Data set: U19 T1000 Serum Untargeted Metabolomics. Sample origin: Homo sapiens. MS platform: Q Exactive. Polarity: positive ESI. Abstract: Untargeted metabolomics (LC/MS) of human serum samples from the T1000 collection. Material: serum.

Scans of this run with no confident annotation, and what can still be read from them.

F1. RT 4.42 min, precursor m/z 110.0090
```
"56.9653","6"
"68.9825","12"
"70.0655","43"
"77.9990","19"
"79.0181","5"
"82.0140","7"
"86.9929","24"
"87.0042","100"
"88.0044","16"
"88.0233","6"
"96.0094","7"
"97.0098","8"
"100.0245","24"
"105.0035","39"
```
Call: Likely magnesium adduct ion: MgC3H4NO2+. Confidence 0.78.

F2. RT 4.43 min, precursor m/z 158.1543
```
"70.0655","17" (C4H8N+ loss of C5H12O)
"72.0811","100" (C4H10N+ loss of C5H10O)
"90.9768","72"
"98.0966","44" (C6H12N+ loss of C3H8O)
"102.0916","45" (C5H12NO+ loss of C4H8)
"106.9921","14"
"113.1075","24"
"113.9640","36"
"114.0917","24" (C6H12NO+ loss of C3H8)
"115.1233","12"
"116.1073","11" (C6H14NO+ loss of C3H6)
"131.9745","12"
"141.1392","16"
"158.1542","91" (C9H20NO+ (precursor))
```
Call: Ion C9H20NO+, likely [M+H]+ of C9H19NO; structure open. Confidence 0.90.
Possible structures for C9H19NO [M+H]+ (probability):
  N-(2-methylpropyl)pentanamide, CCCCC(=O)NCC(C)C (0.11)
  3-methyl-N-(2-methylpropyl)butanamide, CC(C)CNC(=O)CC(C)C (0.08)
  N,N-dibutylformamide, CCCCN(C=O)CCCC (0.04)
  something else (0.77)

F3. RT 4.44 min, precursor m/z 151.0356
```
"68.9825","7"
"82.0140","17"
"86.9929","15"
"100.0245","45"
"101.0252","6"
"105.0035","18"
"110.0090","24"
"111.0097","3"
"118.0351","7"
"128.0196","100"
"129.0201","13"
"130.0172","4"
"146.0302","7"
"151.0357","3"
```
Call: Likely magnesium adduct ion: MgC5H7N2O2+. Confidence 0.79.

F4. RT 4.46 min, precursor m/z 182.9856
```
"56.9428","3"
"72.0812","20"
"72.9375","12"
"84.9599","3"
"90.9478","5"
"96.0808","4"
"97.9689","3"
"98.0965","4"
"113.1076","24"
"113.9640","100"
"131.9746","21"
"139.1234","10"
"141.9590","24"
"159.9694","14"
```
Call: Reads as inorganic or metal-containing ion. Confidence 0.80.

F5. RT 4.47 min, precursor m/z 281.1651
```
"80.9481","7"
"82.9451","28"
"146.0603","18" (C9H8NO+)
"147.0681","8"
"168.1745","7"
"188.1074","14" (C12H14NO+ loss of C6H7N)
"216.9511","17"
"224.0946","6"
"225.1024","87" (C14H13N2O+ loss of C4H8)
"226.1066","7"
"238.1103","30" (C15H14N2O+•)
"239.1180","46" (C15H15N2O+ loss of C3H6)
"240.1217","11"
"281.1651","100" (C18H21N2O+ (precursor))
```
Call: Best ion formula, uncertain: C18H21N2O+. Confidence 0.73.

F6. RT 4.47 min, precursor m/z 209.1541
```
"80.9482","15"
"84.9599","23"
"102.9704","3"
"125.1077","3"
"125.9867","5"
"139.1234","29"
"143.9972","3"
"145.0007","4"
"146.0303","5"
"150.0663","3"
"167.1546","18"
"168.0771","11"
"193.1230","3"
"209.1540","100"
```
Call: Best ion formula, uncertain: C13H21O2+. This ion alone may not settle the call.

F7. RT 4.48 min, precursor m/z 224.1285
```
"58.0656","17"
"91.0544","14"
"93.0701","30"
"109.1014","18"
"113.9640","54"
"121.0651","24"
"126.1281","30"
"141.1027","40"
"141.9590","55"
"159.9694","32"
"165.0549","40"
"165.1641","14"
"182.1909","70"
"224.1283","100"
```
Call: Best ion formula, uncertain: C12H18NO3+. A better scan would help confirm this. Much of the strong signal is not assigned to this ion.

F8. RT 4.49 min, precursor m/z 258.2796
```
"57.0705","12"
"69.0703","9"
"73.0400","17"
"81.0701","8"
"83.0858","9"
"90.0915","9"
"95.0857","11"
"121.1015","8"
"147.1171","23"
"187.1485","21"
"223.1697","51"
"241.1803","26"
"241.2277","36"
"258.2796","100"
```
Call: Best ion formula, uncertain: C16H36NO+. A better scan would help confirm this. Much of the strong signal is not assigned to this ion.
